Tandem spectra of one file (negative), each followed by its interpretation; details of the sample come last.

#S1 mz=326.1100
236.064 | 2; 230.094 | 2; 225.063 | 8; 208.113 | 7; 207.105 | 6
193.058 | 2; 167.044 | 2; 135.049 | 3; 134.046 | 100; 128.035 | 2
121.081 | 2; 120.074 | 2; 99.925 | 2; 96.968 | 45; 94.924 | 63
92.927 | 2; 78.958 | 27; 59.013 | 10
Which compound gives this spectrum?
The ion is C12H16N5O6-. This scan alone may not settle the call. Much of the strong signal is not assigned to this ion.

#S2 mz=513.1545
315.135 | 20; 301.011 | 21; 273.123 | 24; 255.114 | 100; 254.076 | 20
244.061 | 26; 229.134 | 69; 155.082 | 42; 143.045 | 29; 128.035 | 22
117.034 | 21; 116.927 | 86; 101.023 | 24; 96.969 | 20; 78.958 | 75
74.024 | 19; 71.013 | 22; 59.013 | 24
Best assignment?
Likely formula C22H30N2O10S ([M-H]-, ion C22H29N2O10S-). This scan alone may not settle the call. (p = 0.79).
Ranked candidates for C22H30N2O10S [M-H]-: CC1(C)SC(C(NC(=O)Cc2ccccc2)C(=O)OC2OC(CO)C(O)C(O)C2O)NC1C(=O)O (in silico) 0.11; something else 0.89
Peaks: 59.013 C2H3O2-; 71.013 C3H3O2-; 74.024 C2H4NO2-; 101.023 C4H5O3-; 117.034 C8H5O-; 128.035 C5H6NO3-; 143.045 C5H7N2O3-; 155.082 C7H11N2O2-; 229.134 C14H17N2O-; 254.076 C16H14OS-•; 273.123 C15H17N2O3-; 301.011 C10H9N2O7S-; 315.135 C14H23N2O4S-

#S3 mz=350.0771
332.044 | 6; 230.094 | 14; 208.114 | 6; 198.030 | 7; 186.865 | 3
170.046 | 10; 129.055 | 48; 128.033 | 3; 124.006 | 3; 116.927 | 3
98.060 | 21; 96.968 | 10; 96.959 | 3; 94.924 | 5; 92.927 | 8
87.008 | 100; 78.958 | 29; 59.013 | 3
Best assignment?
Low-mass fragments fit 129.055 C6H9O3-, 87.008 C3H3O3-. No confident formula. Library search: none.

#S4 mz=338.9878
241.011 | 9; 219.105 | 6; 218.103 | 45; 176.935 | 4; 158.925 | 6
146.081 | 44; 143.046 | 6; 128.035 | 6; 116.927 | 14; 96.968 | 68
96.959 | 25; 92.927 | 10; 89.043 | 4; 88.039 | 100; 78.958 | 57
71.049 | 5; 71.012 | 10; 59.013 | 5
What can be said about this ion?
Likely formula C6H14O12P2 ([M-H]-, ion C6H13O12P2-). Much of the strong signal is not assigned to this ion.

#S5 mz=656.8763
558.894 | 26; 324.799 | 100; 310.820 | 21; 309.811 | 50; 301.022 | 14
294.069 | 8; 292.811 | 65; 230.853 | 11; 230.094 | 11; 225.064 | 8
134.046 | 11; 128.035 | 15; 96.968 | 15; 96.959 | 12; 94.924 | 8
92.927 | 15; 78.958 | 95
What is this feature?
Reads as inorganic or metal-containing ion. (p = 0.80).

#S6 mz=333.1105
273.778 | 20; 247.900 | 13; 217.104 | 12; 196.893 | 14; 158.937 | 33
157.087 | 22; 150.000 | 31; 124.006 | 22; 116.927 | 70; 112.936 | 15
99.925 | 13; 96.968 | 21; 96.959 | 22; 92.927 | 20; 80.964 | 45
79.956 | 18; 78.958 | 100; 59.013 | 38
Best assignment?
No confident formula. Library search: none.

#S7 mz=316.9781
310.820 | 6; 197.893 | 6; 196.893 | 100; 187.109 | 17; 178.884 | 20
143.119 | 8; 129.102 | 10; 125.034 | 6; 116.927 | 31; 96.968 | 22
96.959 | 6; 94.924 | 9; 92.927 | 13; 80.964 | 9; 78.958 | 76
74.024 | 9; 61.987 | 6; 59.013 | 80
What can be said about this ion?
Reads as inorganic or metal-containing ion. (p = 0.80).

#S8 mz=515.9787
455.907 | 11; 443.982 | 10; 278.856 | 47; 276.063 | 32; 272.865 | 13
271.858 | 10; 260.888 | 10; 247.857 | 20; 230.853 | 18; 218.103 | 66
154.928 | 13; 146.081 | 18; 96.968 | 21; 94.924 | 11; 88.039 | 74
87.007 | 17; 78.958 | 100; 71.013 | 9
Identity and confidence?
Reads as inorganic or metal-containing ion. (p = 0.80).

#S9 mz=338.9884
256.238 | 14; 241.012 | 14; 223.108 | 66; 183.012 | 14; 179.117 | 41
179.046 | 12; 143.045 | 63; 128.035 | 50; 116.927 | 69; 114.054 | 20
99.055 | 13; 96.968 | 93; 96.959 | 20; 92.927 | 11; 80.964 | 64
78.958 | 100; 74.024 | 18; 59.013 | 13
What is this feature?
Ion formula probably C6H13O12P2-. The call may need more than this one scan. Much of the strong signal is not assigned to this ion.

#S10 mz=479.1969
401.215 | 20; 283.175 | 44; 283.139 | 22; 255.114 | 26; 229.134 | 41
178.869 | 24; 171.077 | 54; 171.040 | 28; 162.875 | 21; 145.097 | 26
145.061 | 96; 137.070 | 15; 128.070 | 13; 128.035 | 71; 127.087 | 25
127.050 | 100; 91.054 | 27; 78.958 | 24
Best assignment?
Tentatively penicilloyl polylysine, CC1(C)SC(C(NC(=O)Cc2ccccc2)C(=O)NCCCCC(N)C(=O)O)NC1C(=O)O or a related isomer (C22H32N4O6S, [M-H]-). Class: Carboxylic acids and derivatives. This scan alone may not settle the call. (p = 0.51).
Ranked candidates for C22H32N4O6S [M-H]-: penicilloyl polylysine, CC1(C)SC(C(NC(=O)Cc2ccccc2)C(=O)NCCCCC(N)C(=O)O)NC1C(=O)O 0.37; something else 0.63
Peaks: 91.054 C7H7-; 127.050 C5H7N2O2-; 127.087 C6H11N2O-; 128.035 C5H6NO3-; 128.070 C6H10NO2-; 145.061 C5H9N2O3-; 145.097 C6H13N2O2-; 171.040 C6H7N2O4-; 171.077 C7H11N2O3-; 283.139 C12H19N4O4-; 283.175 C13H23N4O3-; 401.215 C21H29N4O4- (CH2O2S lost)

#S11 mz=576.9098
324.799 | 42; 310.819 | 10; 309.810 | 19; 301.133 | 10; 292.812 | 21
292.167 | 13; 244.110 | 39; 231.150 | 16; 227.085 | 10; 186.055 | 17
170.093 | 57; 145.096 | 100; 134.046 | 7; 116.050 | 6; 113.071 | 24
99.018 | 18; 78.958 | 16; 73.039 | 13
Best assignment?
Reads as inorganic or metal-containing ion. This scan alone may not settle the call. (p = 0.78).

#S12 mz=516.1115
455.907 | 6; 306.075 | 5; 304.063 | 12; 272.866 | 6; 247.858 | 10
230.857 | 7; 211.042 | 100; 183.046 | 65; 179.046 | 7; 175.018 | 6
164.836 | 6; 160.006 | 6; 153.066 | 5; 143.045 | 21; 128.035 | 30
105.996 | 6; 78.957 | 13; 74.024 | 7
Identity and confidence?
Low-mass fragments fit 153.066 C7H9N2O2-, 143.045 C5H7N2O3-, 128.035 C5H6NO3-, 74.024 C2H4NO2-. No confident formula. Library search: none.

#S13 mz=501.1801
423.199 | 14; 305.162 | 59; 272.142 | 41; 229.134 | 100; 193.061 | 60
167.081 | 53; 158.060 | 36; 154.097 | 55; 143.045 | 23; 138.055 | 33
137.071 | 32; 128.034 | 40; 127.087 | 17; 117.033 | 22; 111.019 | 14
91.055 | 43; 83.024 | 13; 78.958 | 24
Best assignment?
Low-mass fragments fit 154.097 C7H12N3O-, 143.045 C5H7N2O3-, 138.055 C7H8NO2-, 137.071 C7H9N2O-, 128.034 C5H6NO3-, 127.087 C6H11N2O-, 111.019 C4H3N2O2-, 91.055 C7H7-, 83.024 C3H3N2O-. No confident formula. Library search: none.

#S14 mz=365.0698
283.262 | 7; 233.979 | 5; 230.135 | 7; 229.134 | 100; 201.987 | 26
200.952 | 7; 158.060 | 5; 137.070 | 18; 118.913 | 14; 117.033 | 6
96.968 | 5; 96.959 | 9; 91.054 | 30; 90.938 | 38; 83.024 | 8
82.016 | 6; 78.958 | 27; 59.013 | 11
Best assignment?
Low-mass fragments fit 91.054 C7H7-, 83.024 C3H3N2O-, 59.013 C2H3O2-. No confident formula. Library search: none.

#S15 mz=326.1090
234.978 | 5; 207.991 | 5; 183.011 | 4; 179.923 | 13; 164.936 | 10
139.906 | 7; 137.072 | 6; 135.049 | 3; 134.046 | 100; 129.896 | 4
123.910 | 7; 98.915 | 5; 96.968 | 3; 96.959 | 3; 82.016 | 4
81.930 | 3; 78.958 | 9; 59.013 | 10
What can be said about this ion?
Tentatively Adenosine, Nc1ncnc2c1ncn2C1OC(CO)C(O)C1O or a related isomer (C10H13N5O4, [M+CH3COO]-). (p = 0.69).
Peaks: 59.013 C2H3O2-; 137.072 C7H9N2O-

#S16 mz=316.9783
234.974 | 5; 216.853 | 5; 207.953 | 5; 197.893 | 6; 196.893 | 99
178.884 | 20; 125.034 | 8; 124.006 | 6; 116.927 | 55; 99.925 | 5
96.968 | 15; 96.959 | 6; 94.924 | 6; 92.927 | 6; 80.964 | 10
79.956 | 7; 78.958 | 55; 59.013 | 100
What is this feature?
Reads as inorganic or metal-containing ion. (p = 0.80).

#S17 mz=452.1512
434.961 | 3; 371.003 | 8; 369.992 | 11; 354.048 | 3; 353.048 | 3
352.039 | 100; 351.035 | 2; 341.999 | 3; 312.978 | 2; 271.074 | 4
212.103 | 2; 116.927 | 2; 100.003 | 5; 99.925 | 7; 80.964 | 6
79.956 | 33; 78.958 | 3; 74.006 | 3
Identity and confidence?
Ion formula probably C20H26N3O7S-. This ion alone may not settle the call.

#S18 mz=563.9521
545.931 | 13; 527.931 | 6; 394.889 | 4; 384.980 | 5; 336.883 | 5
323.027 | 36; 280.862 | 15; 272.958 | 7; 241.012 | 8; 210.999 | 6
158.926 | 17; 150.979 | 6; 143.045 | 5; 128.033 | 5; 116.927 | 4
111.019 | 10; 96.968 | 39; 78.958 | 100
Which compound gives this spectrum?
Reads as inorganic or metal-containing ion. (p = 0.80).

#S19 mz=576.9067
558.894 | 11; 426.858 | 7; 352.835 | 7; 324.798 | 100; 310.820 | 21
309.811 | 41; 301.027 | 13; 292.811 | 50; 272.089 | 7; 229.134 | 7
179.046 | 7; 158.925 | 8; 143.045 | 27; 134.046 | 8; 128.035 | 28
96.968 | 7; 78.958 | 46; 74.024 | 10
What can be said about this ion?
Reads as inorganic or metal-containing ion. (p = 0.80).

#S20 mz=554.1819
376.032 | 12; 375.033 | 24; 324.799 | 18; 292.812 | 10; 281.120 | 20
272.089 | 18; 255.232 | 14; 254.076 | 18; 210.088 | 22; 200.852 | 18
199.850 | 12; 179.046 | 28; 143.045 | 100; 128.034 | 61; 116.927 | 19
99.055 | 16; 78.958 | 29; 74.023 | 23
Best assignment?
Ion formula probably C24H32N3O10S-. (p = 0.51).
Peaks: 74.023 C2H4NO2-; 99.055 C4H7N2O-; 128.034 C5H6NO3-; 143.045 C5H7N2O3-; 210.088 C9H12N3O3-; 254.076 C10H12N3O5-; 272.089 C12H16O7-•; 281.120 C15H21O3S-; 375.033 C17H11O10-; 376.032 C13H14NO10S-

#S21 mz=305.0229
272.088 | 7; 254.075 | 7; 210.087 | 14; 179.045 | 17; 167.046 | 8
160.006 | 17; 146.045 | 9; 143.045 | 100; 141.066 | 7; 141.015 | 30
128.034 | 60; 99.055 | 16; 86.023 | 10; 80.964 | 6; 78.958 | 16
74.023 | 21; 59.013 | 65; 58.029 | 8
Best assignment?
Low-mass fragments fit 99.055 C4H7N2O-, 58.029 C2H4NO-. No confident formula. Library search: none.

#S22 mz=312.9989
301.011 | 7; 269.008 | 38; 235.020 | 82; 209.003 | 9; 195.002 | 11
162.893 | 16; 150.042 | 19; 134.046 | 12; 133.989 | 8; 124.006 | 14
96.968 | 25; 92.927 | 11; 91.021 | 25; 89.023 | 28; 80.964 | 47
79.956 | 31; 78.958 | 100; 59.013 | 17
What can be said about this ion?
Neutral losses: CO2 to 269.008. Low-mass fragments fit 134.046 C5H4N5-, 89.023 C3H5O3-, 59.013 C2H3O2-. No confident formula. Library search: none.

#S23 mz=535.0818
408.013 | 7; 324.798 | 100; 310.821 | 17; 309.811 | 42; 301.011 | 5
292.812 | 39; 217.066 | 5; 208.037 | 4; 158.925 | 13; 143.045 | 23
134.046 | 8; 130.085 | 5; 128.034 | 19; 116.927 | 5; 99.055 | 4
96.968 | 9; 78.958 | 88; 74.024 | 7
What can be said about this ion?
Low-mass fragments fit 143.045 C5H7N2O3-, 128.034 C5H6NO3-, 74.024 C2H4NO2-. No confident formula. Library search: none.

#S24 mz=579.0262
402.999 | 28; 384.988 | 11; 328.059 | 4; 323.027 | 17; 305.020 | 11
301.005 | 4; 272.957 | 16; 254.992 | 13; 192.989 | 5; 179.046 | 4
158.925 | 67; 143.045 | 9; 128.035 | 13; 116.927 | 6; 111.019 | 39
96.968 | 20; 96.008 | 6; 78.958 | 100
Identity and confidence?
Likely Uridine 5'-diphosphoglucuronic acid, O=C(O)C1OC(OP(=O)(O)OP(=O)(O)OCC2OC(n3ccc(=O)[nH]c3=O)C(O)C2O)C(O)C(O)C1O or a close isomer (C15H22N2O18P2, [M-H]-). (p = 0.87).
Ranked candidates for C15H22N2O18P2 [M-H]-: Uridine 5'-diphosphoglucuronic acid, O=C(O)C1OC(OP(=O)(O)OP(=O)(O)OCC2OC(n3ccc(=O)[nH]c3=O)C(O)C2O)C(O)C(O)C1O 0.87; something else 0.13
Peaks: 78.958 O3P-; 96.008 C4H2NO2-; 96.968 H2O4P-; 111.019 C4H3N2O2-; 128.035 C5H6NO3-; 143.045 C5H7N2O3-; 192.989 C5H6O6P-; 305.020 C14H10O6P-

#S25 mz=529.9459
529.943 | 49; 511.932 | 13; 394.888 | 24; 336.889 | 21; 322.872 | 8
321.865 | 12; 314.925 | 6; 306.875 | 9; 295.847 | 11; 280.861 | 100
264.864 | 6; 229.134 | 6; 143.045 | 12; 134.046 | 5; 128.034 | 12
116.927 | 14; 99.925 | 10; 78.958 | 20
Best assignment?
Reads as inorganic or metal-containing ion. (p = 0.80).

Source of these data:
Species named by the depositors: Rattus norvegicus
MS platform: Thermo Q Exactive HF-X Orbitrap
Sample: method: negative ion mode, reversed phase HSS T3; material: Rat H9C2 cell line; chromatography: Reversed phase; ACQUITY UPLC HSS T3 (100 x 2.1mm,1.8um)
Study: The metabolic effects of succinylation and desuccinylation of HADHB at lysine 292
